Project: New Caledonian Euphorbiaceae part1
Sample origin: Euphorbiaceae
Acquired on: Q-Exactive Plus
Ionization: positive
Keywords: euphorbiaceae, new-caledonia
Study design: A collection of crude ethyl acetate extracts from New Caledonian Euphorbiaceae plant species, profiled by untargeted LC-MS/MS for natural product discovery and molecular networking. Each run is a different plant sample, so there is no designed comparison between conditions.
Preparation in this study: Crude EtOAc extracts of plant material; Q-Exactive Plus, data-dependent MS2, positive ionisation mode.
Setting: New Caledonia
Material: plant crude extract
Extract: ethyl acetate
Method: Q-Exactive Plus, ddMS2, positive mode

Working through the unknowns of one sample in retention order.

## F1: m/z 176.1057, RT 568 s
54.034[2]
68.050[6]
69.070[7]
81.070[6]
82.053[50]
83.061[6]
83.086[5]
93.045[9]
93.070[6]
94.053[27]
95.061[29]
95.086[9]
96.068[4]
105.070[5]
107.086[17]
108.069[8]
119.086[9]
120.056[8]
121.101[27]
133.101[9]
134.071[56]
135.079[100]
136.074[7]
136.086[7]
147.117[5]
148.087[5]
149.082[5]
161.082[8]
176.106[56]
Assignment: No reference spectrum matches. Formula: undetermined. Low-mass fragments fit 161.082 C8H9N4+, 148.087 C8H10N3+, 134.071 C7H8N3+, 120.056 C6H6N3+, 119.086 C9H11+, 107.086 C8H11+, 95.086 C7H11+, 93.070 C7H9+, 81.070 C6H9+, 69.070 C5H9+, 68.050 C4H6N+.

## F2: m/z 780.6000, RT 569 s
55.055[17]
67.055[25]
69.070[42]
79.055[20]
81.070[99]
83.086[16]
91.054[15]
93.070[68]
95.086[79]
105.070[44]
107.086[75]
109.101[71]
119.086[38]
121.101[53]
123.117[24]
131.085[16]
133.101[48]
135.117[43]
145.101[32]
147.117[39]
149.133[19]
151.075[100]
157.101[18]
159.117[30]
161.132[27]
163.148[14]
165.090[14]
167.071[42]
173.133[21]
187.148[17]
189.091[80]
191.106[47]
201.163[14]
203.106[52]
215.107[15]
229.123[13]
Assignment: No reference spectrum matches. Formula: undetermined. Low-mass fragments fit 167.071 C9H11O3+, 163.148 C12H19+, 157.101 C12H13+, 131.085 C10H11+, 119.086 C9H11+, 109.101 C8H13+, 107.086 C8H11+, 105.070 C8H9+, 95.086 C7H11+, 93.070 C7H9+, 91.054 C7H7+, 83.086 C6H11+, 81.070 C6H9+, 79.055 C6H7+, 69.070 C5H9+, 67.055 C5H7+, 55.055 C4H7+.

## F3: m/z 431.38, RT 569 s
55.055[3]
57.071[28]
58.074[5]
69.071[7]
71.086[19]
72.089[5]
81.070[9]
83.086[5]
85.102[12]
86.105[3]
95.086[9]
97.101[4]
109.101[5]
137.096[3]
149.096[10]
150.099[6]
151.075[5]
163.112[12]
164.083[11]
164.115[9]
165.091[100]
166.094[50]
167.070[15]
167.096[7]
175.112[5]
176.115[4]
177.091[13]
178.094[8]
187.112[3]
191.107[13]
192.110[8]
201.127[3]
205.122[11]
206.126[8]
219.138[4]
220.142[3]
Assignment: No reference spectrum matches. Formula: undetermined. Low-mass fragments fit 163.112 C11H15O+, 149.096 C10H13O+, 95.086 C7H11+, 85.102 C6H13+, 83.086 C6H11+, 81.070 C6H9+, 71.086 C5H11+, 69.071 C5H9+.

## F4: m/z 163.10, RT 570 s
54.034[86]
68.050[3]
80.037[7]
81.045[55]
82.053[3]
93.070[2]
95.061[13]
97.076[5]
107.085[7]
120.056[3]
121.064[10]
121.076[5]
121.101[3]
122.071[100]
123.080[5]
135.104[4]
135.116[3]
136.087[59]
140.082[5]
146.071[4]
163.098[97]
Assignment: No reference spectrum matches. Formula: undetermined. Low-mass fragments fit 107.085 C8H11+, 95.061 C5H7N2+, 81.045 C4H5N2+, 54.034 C3H4N+.

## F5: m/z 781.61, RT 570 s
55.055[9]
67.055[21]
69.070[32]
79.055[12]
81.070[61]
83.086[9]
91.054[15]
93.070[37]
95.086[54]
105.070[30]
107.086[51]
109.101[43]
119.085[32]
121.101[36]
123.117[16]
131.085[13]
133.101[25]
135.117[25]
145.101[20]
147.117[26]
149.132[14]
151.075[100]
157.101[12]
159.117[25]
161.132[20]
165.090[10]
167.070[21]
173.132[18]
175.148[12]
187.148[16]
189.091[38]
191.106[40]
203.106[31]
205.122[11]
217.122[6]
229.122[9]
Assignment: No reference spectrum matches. Formula: undetermined. Low-mass fragments fit 157.101 C12H13+, 131.085 C10H11+, 119.085 C9H11+, 109.101 C8H13+, 107.086 C8H11+, 105.070 C8H9+, 95.086 C7H11+, 93.070 C7H9+, 91.054 C7H7+, 83.086 C6H11+, 81.070 C6H9+, 79.055 C6H7+, 69.070 C5H9+, 67.055 C5H7+, 55.055 C4H7+. Possible markers: 91.054 (benzyl or tropylium).

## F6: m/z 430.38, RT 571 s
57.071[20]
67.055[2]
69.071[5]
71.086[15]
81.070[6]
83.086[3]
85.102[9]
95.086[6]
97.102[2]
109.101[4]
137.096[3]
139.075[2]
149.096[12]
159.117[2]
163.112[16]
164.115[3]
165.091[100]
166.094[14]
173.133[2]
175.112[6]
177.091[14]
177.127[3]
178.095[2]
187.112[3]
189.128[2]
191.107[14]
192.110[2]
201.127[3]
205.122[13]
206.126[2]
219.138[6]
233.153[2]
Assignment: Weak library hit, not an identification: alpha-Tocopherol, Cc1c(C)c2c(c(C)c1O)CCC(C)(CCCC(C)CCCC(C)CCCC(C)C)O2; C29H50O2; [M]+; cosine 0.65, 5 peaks. Formula: undetermined. Low-mass fragments fit 163.112 C11H15O+, 149.096 C10H13O+, 95.086 C7H11+, 85.102 C6H13+, 81.070 C6H9+, 71.086 C5H11+.

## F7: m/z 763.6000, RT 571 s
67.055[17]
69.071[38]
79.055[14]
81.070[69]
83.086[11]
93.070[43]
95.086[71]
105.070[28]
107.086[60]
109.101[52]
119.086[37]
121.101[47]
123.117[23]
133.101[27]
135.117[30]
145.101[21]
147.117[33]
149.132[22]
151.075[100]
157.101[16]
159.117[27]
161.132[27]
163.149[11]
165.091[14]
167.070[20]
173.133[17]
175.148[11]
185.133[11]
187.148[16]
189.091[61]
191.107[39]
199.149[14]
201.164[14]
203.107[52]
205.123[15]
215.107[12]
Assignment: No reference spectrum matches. Formula: undetermined. Low-mass fragments fit 165.091 C10H13O2+, 163.149 C12H19+, 157.101 C12H13+, 119.086 C9H11+, 109.101 C8H13+, 107.086 C8H11+, 105.070 C8H9+, 95.086 C7H11+, 93.070 C7H9+, 83.086 C6H11+, 81.070 C6H9+, 79.055 C6H7+, 69.071 C5H9+.

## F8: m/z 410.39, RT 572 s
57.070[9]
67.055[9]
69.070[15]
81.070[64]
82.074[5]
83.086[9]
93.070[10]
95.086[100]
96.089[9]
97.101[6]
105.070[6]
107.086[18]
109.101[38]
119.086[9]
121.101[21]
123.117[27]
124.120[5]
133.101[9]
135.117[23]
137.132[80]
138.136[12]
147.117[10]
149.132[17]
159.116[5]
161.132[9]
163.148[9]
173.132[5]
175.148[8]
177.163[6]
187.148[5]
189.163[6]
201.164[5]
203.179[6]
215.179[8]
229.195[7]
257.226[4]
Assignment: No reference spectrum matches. Formula: undetermined. Low-mass fragments fit 163.148 C12H19+, 137.132 C10H17+, 119.086 C9H11+, 109.101 C8H13+, 107.086 C8H11+, 105.070 C8H9+, 97.101 C7H13+, 95.086 C7H11+, 93.070 C7H9+, 83.086 C6H11+, 81.070 C6H9+, 69.070 C5H9+, 67.055 C5H7+, 57.070 C4H9+.

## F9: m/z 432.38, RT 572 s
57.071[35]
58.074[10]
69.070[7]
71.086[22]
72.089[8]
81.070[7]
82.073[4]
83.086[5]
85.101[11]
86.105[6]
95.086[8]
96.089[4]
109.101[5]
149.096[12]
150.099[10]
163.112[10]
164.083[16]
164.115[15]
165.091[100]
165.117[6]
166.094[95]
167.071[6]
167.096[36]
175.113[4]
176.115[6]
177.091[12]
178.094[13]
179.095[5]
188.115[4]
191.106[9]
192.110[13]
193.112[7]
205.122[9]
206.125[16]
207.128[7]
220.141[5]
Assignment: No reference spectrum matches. Formula: undetermined. Low-mass fragments fit 163.112 C11H15O+, 149.096 C10H13O+, 109.101 C8H13+, 95.086 C7H11+, 85.101 C6H13+, 83.086 C6H11+, 81.070 C6H9+, 71.086 C5H11+, 69.070 C5H9+, 57.071 C4H9+.

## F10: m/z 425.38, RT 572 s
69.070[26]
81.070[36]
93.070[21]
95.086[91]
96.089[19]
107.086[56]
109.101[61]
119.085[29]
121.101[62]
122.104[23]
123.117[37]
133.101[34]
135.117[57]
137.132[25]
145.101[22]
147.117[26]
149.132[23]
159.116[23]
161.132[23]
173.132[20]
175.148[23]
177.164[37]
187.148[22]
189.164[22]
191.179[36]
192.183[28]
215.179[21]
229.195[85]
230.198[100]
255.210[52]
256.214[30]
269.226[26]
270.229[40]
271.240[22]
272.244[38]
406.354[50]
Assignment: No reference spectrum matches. Formula: undetermined. Low-mass fragments fit 137.132 C10H17+, 119.085 C9H11+, 109.101 C8H13+, 107.086 C8H11+, 95.086 C7H11+, 93.070 C7H9+, 81.070 C6H9+, 69.070 C5H9+.

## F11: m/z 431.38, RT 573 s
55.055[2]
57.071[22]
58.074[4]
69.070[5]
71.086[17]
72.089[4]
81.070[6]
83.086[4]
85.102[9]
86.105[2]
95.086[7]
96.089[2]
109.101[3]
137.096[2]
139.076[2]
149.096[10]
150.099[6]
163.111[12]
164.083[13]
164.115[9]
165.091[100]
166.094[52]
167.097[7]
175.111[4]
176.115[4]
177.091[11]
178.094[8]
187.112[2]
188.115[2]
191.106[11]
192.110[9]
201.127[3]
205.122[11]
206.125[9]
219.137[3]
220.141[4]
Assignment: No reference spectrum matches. Formula: undetermined. Low-mass fragments fit 149.096 C10H13O+, 95.086 C7H11+, 85.102 C6H13+, 81.070 C6H9+, 71.086 C5H11+, 57.071 C4H9+.

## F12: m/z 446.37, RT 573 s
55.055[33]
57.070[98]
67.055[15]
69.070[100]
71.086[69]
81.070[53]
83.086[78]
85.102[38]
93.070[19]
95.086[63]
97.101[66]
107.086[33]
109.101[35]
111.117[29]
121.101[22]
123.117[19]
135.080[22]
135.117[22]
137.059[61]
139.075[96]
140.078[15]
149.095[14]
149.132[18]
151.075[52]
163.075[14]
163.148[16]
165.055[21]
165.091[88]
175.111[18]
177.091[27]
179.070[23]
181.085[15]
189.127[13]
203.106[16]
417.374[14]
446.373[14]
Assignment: Best ion formula, uncertain: C29H49O3+. The selected precursor is its M+1 isotope peak.

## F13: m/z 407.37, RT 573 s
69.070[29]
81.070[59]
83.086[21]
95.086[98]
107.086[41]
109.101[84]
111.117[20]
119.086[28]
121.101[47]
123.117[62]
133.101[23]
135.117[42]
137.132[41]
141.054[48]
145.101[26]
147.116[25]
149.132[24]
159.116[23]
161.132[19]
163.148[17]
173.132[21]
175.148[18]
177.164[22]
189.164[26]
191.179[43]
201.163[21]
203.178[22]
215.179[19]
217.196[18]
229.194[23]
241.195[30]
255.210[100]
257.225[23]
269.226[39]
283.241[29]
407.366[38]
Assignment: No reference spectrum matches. Formula: undetermined. Low-mass fragments fit 163.148 C12H19+, 137.132 C10H17+, 119.086 C9H11+, 111.117 C8H15+, 109.101 C8H13+, 107.086 C8H11+, 95.086 C7H11+, 83.086 C6H11+, 81.070 C6H9+, 69.070 C5H9+.

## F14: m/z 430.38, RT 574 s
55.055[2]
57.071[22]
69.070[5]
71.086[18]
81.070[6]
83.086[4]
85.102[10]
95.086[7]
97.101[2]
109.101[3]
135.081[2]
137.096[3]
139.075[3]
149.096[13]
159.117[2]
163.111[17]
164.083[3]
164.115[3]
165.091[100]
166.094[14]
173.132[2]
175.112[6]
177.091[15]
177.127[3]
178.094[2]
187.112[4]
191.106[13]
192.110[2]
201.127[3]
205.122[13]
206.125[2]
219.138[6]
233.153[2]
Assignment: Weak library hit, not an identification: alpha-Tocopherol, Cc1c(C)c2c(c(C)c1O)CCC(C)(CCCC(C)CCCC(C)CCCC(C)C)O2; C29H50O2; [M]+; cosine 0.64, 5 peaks. Formula: undetermined. Low-mass fragments fit 149.096 C10H13O+, 95.086 C7H11+, 85.102 C6H13+, 81.070 C6H9+, 71.086 C5H11+, 57.071 C4H9+.

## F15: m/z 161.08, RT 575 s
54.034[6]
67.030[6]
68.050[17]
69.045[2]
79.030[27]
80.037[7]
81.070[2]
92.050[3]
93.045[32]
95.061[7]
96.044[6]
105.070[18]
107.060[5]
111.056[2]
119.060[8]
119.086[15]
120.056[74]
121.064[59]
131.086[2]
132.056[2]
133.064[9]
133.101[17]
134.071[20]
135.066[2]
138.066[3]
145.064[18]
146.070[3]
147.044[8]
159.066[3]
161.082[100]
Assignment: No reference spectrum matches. Formula: undetermined. Low-mass fragments fit 107.060 C6H7N2+, 96.044 C5H6NO+, 95.061 C5H7N2+, 93.045 C5H5N2+, 79.030 C4H3N2+, 68.050 C4H6N+, 67.030 C3H3N2+, 54.034 C3H4N+.

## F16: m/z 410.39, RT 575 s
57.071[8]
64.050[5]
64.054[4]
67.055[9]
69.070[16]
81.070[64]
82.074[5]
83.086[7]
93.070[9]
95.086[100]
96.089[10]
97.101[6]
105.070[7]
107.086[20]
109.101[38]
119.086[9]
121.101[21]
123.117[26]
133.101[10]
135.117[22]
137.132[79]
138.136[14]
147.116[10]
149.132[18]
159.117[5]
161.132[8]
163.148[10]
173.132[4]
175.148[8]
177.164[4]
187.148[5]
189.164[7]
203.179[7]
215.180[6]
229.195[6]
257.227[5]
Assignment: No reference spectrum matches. Formula: undetermined. Low-mass fragments fit 163.148 C12H19+, 137.132 C10H17+, 119.086 C9H11+, 109.101 C8H13+, 107.086 C8H11+, 105.070 C8H9+, 97.101 C7H13+, 95.086 C7H11+, 93.070 C7H9+, 83.086 C6H11+, 81.070 C6H9+, 69.070 C5H9+, 67.055 C5H7+, 57.071 C4H9+.
